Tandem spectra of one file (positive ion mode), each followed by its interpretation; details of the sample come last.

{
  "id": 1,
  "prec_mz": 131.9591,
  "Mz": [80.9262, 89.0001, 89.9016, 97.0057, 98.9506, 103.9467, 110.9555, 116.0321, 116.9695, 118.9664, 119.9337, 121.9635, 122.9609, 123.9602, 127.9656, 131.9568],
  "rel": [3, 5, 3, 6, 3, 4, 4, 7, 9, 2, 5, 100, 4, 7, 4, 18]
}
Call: Likely inorganic or metal-containing ion. This scan alone may not settle the call. Observed at 879 s.

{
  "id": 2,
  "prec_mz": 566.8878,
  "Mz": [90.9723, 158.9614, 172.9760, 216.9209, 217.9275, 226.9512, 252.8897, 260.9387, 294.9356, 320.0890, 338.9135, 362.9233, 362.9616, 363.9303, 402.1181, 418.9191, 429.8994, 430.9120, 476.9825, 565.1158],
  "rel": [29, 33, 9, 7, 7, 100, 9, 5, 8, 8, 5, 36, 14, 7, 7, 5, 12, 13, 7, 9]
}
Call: Likely inorganic or metal-containing ion. Observed at 876 s.

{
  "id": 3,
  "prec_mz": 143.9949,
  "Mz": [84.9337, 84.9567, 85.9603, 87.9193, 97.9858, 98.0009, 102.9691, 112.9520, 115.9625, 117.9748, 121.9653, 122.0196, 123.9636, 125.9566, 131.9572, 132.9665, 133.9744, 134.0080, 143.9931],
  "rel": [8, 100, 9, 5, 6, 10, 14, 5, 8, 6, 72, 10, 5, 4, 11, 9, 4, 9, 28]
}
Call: Likely inorganic or metal-containing ion. Observed at 890 s.

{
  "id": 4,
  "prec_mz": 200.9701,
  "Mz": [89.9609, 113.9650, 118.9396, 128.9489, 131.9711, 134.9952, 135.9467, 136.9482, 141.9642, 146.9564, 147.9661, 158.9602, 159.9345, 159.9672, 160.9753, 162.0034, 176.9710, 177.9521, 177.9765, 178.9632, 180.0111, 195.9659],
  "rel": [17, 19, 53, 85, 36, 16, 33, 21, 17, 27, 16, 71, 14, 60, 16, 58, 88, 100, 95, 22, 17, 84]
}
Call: Likely inorganic or metal-containing ion. Observed at 891 s.

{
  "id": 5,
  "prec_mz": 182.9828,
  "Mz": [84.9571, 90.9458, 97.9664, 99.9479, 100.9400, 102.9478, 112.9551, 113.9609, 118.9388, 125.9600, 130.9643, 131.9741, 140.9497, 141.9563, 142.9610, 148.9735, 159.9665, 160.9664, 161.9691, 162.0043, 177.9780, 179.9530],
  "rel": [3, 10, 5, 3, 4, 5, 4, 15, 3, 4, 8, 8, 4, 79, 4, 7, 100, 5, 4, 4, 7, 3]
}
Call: Likely inorganic or metal-containing ion. Observed at 896 s.

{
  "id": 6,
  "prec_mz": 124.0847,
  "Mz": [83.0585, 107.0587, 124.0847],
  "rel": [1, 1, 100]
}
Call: C4H11N3Na+; most likely C4H11N3 as [M+Na]+. No structure assigned. This scan alone may not settle the call. Observed at 856 s.
Fragment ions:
- 83.0585: C2H8N2Na+ (C2H3N lost)
- 107.0587: C4H8N2Na+ (NH3 lost)
- 124.0847: precursor

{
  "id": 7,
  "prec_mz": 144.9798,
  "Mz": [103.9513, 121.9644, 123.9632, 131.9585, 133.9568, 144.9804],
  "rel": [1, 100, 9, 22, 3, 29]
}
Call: Likely inorganic or metal-containing ion. This scan alone may not settle the call. Observed at 840 s.

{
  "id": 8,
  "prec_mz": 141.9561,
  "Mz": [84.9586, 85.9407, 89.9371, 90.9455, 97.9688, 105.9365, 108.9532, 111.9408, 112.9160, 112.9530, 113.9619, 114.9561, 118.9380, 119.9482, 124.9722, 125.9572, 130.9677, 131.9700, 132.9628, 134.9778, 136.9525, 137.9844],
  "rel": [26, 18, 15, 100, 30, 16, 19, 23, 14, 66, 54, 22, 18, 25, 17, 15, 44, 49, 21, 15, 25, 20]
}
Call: Likely inorganic or metal-containing ion. This scan alone may not settle the call. Observed at 885 s.

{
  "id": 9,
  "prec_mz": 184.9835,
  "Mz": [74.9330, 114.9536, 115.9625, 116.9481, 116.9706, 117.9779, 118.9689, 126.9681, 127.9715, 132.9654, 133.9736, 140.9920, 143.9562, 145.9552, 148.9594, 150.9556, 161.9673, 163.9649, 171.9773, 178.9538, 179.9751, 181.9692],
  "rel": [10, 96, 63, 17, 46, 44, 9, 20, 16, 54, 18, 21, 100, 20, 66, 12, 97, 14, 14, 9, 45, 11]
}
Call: Likely inorganic or metal-containing ion. Observed at 880 s.

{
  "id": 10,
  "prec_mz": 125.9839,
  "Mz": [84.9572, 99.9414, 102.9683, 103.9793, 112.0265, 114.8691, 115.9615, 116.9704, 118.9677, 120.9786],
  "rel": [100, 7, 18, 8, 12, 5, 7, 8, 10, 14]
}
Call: Likely inorganic or metal-containing ion. Observed at 888 s.

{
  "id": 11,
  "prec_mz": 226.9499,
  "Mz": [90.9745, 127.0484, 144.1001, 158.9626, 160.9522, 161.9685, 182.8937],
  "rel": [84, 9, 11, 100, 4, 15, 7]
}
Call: Likely salt cluster ion: C3HO4F3Na3+. This scan alone may not settle the call. Observed at 874 s.

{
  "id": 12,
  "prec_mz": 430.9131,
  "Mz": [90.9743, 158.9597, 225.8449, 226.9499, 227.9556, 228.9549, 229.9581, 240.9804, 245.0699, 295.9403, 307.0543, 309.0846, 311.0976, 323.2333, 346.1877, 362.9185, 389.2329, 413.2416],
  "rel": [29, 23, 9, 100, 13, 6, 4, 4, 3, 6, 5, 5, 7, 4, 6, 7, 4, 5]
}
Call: Likely inorganic or metal-containing ion. Observed at 876 s.

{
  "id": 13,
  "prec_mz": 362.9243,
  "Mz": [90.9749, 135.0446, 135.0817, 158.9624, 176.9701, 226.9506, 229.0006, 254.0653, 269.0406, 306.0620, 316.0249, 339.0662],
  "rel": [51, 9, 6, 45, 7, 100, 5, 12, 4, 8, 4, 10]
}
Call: Likely inorganic or metal-containing ion. Observed at 876 s.

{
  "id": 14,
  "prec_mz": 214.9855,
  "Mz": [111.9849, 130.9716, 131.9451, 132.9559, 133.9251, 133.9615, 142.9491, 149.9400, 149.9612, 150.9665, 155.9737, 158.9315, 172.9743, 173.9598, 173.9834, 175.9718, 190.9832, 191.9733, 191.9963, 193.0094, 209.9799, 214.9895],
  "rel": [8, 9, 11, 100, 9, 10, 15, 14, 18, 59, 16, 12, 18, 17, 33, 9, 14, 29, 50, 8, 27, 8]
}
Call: Likely inorganic or metal-containing ion. Observed at 895 s.

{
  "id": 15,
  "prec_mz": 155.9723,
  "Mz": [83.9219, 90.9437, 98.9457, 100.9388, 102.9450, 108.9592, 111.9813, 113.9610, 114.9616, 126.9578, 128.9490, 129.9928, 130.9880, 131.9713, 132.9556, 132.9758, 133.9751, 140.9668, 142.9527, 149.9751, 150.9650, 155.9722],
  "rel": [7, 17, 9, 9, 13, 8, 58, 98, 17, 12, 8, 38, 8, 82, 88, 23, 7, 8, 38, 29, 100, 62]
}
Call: Likely inorganic or metal-containing ion. Observed at 895 s.

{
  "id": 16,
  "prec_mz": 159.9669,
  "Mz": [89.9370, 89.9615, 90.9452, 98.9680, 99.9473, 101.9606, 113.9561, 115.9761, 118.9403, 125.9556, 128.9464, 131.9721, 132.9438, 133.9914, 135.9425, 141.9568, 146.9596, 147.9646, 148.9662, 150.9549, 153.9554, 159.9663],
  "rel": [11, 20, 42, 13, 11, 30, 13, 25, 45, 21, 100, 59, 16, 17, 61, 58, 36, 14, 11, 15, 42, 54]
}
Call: Likely inorganic or metal-containing ion. This scan alone may not settle the call. Observed at 896 s.

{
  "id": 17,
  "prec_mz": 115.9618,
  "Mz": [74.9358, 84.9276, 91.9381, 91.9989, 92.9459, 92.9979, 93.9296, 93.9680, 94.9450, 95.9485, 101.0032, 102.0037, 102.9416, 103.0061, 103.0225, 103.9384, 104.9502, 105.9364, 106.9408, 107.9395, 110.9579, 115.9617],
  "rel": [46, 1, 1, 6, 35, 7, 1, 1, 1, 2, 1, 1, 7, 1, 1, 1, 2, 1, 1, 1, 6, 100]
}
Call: Likely inorganic or metal-containing ion. This scan alone may not settle the call. Observed at 880 s.

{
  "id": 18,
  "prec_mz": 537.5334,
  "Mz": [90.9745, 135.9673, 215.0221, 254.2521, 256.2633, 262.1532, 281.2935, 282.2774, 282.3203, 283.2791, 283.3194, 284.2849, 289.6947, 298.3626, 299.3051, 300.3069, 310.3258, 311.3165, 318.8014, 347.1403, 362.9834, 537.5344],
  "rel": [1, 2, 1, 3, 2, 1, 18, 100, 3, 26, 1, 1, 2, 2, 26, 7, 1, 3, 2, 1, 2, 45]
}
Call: C34H69N2O2+; most likely C34H68N2O2 as [M+H]+. No structure assigned. This scan alone may not settle the call. Observed at 856 s.
Fragment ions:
- 281.2935: C18H37N2+
- 282.2774: C18H36NO+
- 299.3051: C18H39N2O+
- 537.5344: precursor
Chance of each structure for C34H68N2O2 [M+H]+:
- N-[2-(hexadecanoylamino)ethyl]hexadecanamide, CCCCCCCCCCCCCCCC(=O)NCCNC(=O)CCCCCCCCCCCCCCC: 0.45
- something else: 0.55

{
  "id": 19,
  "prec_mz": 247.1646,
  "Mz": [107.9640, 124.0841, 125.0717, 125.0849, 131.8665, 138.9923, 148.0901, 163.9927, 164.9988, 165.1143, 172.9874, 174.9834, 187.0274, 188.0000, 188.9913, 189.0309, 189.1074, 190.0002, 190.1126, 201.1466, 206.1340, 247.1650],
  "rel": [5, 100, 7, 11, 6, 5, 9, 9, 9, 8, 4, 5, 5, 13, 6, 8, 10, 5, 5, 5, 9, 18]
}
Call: Best ion formula, uncertain: C11H23N2O4+. Observed at 877 s.

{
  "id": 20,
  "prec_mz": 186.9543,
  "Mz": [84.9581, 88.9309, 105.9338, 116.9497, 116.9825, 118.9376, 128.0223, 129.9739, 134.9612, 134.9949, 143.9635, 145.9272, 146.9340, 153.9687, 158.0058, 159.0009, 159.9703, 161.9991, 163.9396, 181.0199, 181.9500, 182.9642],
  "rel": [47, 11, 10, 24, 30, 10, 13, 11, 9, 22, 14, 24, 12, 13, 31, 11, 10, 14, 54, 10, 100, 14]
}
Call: Likely inorganic or metal-containing ion. This scan alone may not settle the call. Observed at 888 s.

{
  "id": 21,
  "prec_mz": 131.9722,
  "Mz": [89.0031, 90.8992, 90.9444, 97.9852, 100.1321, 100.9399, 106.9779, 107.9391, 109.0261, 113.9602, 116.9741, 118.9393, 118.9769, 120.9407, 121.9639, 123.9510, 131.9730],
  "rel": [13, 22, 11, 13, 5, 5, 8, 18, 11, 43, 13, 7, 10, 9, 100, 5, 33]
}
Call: Likely inorganic or metal-containing ion. Observed at 885 s.

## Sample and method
Species: Citrus sinensis
Instrument: maXis 4G
Material: leaf
Strain: Valencia orange
Extract: ethanol
Data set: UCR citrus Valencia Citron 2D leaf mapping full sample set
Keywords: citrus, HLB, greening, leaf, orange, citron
